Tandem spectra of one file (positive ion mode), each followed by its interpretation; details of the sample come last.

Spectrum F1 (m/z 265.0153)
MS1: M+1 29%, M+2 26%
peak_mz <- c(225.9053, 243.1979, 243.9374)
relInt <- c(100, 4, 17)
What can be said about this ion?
Reads as inorganic or metal-containing ion. This scan alone may not settle the call. It comes off at 620 s. Energy setting: 35.

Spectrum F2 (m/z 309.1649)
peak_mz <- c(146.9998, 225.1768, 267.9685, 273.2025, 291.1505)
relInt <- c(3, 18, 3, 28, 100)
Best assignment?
Tentative composition C12H25N2O7+. It comes off at 630 s. Energy setting: 35.

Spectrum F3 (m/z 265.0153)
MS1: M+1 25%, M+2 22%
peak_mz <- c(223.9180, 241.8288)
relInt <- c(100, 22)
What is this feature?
Reads as inorganic or metal-containing ion. This scan alone may not settle the call. It comes off at 615 s. Energy setting: 35.

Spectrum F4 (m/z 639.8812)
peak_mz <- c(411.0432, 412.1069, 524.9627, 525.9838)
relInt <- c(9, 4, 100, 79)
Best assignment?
Reads as inorganic or metal-containing ion. It comes off at 607 s. Energy setting: 35.

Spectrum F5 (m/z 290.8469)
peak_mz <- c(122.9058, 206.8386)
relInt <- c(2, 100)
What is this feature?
Reads as inorganic or metal-containing ion. This scan alone may not settle the call. It comes off at 641 s. Energy setting: 35.

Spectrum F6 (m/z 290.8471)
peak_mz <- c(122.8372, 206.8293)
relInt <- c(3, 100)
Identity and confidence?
Reads as inorganic or metal-containing ion. This scan alone may not settle the call. It comes off at 644 s. Energy setting: 35.

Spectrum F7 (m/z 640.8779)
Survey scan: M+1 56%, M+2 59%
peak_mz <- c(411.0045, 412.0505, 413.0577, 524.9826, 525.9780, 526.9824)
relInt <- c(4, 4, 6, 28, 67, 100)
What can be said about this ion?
Reads as inorganic or metal-containing ion. It comes off at 607 s. Energy setting: 35.

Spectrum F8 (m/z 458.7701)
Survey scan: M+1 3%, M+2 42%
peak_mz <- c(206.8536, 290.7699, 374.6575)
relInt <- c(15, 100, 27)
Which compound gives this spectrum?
Reads as inorganic or metal-containing ion. This scan alone may not settle the call. It comes off at 666 s. Energy setting: 35.

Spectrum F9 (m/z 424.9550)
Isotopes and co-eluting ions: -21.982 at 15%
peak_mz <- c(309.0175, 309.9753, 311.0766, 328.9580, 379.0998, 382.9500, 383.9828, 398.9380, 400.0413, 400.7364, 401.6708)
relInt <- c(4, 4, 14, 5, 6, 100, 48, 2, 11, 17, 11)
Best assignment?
Reads as inorganic or metal-containing ion. It comes off at 612 s. Energy setting: 35.

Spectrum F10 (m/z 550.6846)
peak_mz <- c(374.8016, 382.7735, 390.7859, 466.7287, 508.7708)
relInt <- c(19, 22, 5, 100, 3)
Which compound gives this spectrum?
Reads as inorganic or metal-containing ion. It comes off at 657 s. Energy setting: 35.

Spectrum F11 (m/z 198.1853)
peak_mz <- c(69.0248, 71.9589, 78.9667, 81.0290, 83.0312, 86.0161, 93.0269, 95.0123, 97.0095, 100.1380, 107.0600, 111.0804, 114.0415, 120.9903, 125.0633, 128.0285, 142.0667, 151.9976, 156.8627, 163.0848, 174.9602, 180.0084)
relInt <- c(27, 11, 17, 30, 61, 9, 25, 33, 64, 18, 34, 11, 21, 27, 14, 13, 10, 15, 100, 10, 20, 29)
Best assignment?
Tentative composition C12H24NO+. Some main peaks are unassigned, so the spectrum may be mixed. It comes off at 634 s. Energy setting: 35.

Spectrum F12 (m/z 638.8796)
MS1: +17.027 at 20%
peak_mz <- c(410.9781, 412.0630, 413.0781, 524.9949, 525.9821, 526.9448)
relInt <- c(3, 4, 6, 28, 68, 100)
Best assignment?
Reads as inorganic or metal-containing ion. It comes off at 612 s. Energy setting: 35.

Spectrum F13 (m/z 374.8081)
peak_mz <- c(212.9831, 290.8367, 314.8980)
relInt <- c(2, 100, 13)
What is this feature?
Reads as inorganic or metal-containing ion. It comes off at 670 s. Energy setting: 35.

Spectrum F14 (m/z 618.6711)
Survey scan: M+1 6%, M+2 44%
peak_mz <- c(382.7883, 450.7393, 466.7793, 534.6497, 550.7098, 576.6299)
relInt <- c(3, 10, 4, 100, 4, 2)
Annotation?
Reads as inorganic or metal-containing ion. It comes off at 653 s. Energy setting: 35.

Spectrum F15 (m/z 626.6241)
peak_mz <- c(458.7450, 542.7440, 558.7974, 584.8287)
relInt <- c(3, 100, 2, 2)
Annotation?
Reads as inorganic or metal-containing ion. It comes off at 662 s. Energy setting: 35.

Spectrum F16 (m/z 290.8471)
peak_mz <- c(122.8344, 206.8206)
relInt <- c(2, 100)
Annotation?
Reads as inorganic or metal-containing ion. This scan alone may not settle the call. It comes off at 648 s. Energy setting: 35.

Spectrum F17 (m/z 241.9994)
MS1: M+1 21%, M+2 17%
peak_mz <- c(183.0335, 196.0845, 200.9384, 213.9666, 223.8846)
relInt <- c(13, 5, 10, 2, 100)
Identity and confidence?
Reads as inorganic or metal-containing ion. It comes off at 615 s. Energy setting: 35.

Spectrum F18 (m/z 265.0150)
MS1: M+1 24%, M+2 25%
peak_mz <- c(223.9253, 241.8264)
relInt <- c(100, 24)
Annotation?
Reads as inorganic or metal-containing ion. This scan alone may not settle the call. It comes off at 624 s. Energy setting: 35.

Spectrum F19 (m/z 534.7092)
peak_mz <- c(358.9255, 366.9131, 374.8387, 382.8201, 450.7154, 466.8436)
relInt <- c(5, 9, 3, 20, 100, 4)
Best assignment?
Reads as inorganic or metal-containing ion. It comes off at 653 s. Energy setting: 35.

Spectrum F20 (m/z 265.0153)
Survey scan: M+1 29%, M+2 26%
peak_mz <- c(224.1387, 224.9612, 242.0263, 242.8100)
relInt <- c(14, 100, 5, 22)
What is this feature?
Reads as inorganic or metal-containing ion. It comes off at 620 s. Energy setting: 35.

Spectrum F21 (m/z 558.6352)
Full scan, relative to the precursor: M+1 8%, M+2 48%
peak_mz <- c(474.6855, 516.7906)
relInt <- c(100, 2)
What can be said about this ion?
Reads as inorganic or metal-containing ion. It comes off at 662 s. Energy setting: 35.

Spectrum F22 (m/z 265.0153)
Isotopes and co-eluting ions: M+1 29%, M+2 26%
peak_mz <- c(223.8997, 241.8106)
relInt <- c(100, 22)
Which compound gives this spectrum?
Reads as inorganic or metal-containing ion. It comes off at 619 s. Energy setting: 35.

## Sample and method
Listed for the study as a whole: Petroselinum crispum, blank sample
Instrument: LTQ-FT (Thermo Fisher Scientific)
This injection: treatment: cultivation shelf grown, 34S labeled; cultivar: Paramount; organism: Petroselinum crispum; tissue: root
Project: LC-MS analysis of parsley
